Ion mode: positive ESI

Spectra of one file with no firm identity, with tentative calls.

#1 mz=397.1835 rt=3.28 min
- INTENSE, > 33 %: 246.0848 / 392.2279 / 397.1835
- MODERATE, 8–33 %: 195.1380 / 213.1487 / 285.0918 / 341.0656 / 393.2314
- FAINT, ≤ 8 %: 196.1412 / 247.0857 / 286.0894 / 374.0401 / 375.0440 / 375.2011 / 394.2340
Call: The ion is C18H30NaO8+. This ion alone may not settle the call.

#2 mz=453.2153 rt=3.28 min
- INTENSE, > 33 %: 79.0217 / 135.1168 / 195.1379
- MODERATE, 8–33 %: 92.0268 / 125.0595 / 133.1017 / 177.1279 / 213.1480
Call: Low-mass fragments fit 135.1168 C10H15+, 133.1017 C10H13+, 125.0595 C7H9O2+. Tentative formulas, best first: C20H37O9S+ (92% of fragment height). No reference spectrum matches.

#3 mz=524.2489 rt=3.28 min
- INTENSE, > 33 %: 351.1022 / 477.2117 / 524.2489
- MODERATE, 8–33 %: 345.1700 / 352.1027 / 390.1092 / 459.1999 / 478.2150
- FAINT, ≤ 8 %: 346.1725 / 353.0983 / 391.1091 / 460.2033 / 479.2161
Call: The ion is C26H38NO10+. A better scan would help confirm this.

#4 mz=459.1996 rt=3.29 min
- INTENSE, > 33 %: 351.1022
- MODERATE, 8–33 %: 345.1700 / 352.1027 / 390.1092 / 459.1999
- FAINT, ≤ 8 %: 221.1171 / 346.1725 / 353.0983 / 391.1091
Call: Tentative composition C25H31O8+. This ion alone may not settle the call. Much of the strong signal is not assigned to this ion.

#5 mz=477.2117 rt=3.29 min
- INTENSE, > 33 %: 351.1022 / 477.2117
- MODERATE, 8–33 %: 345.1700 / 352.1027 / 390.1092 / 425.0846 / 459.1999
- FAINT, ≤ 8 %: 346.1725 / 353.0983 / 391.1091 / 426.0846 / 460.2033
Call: The ion is C25H33O9+. A better scan would help confirm this. Much of the strong signal is not assigned to this ion.

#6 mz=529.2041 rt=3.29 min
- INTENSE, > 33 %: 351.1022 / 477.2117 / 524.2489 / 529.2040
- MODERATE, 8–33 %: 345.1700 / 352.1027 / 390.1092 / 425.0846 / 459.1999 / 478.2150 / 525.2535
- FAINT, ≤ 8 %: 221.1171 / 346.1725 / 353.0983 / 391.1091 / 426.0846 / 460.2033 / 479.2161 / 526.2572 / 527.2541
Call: The ion is C26H34NaO10+. A better scan would help confirm this.

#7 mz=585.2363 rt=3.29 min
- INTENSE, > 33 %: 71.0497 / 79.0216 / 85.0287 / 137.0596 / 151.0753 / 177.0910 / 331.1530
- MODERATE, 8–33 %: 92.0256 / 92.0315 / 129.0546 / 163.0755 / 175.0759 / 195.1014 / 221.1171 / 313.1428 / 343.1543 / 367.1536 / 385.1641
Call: Low-mass fragments fit 151.0753 C9H11O2+, 129.0546 C6H9O3+, 85.0287 C4H5O2+. Tentative formulas, best first: C28H41O11S+ (86% of fragment height). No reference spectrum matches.

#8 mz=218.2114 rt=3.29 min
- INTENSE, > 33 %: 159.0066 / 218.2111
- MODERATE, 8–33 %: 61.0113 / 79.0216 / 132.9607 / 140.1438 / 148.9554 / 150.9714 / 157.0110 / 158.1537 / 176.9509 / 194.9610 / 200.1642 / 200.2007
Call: Tentative composition C12H28NO2+. The call may need more than this one scan. Much of the strong signal is not assigned to this ion.

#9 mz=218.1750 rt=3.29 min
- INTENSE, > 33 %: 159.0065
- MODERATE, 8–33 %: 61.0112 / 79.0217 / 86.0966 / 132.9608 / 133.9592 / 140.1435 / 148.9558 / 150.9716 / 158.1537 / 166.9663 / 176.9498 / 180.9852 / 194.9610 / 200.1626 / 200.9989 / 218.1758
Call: Tentative composition C11H24NO3+. Much of the strong signal is not assigned to this ion.

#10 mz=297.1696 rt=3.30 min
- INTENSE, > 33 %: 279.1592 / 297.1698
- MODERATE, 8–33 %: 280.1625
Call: Tentative composition C16H25O5+.
Peak formulas, by exact mass: 279.1592: C16H23O4+ loss of H2O; 297.1698: precursor

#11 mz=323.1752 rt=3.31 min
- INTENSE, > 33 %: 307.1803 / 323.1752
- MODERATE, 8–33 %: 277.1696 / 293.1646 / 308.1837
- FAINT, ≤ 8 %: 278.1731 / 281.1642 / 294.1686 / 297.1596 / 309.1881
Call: Likely formula C20H22N2O2 ([M+H]+, ion C20H23N2O2+).

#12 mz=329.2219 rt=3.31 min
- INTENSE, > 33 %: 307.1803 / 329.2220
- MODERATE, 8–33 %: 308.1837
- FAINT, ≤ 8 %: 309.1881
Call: The ion is C20H29N2O2+. A better scan would help confirm this. Much of the strong signal is not assigned to this ion.

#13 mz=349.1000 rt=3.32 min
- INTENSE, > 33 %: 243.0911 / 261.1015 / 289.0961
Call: Tentative composition C20H17N2O2S+.
Peak formulas, by exact mass: 243.0911: C17H11N2+; 261.1015: C17H13N2O+ loss of C3H4OS

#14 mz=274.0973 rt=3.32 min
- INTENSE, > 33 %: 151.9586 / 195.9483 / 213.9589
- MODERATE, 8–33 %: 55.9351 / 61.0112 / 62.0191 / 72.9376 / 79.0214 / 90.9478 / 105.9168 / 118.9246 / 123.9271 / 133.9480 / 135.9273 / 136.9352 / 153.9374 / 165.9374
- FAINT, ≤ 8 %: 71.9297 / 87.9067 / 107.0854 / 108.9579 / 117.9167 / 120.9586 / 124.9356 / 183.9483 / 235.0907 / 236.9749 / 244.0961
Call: Reads as inorganic or metal-containing ion.

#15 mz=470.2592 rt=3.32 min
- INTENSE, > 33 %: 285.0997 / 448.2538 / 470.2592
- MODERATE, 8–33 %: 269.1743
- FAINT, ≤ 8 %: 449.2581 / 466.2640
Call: Tentative composition C20H40NO11+. A better scan would help confirm this. Much of the strong signal is not assigned to this ion.

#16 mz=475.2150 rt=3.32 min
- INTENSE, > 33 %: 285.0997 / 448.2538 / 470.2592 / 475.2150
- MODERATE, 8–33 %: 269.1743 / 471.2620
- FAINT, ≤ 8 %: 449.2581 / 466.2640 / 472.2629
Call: Tentative composition C20H36NaO11+. This ion alone may not settle the call. Much of the strong signal is not assigned to this ion.

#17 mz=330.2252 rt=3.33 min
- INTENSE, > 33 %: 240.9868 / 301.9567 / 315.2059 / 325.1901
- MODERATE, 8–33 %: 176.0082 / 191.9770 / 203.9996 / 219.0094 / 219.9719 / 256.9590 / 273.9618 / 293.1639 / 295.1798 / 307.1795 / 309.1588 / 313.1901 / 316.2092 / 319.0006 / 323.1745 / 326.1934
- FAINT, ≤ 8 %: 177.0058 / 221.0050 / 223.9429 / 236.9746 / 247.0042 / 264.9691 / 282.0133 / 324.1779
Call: The ion is C20H29N2O2+. What was isolated is the M+1 isotope of that ion.

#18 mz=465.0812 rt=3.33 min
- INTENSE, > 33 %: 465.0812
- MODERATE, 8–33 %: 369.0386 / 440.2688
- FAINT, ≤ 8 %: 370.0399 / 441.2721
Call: Tentative composition C24H17O10+. A better scan would help confirm this.

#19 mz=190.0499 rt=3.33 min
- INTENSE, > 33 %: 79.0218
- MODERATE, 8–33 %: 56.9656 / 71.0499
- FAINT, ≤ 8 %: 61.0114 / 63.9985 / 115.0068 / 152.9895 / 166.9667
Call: Tentative composition C10H8NO3+. Much of the strong signal is not assigned to this ion.
